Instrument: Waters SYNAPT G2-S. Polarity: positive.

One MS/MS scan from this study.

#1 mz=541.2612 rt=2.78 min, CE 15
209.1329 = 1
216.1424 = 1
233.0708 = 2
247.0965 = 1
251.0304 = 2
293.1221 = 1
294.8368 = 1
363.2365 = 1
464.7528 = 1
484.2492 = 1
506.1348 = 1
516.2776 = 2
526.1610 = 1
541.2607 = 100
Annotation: Ion formula probably C22H46KO12+. This ion alone may not settle the call.
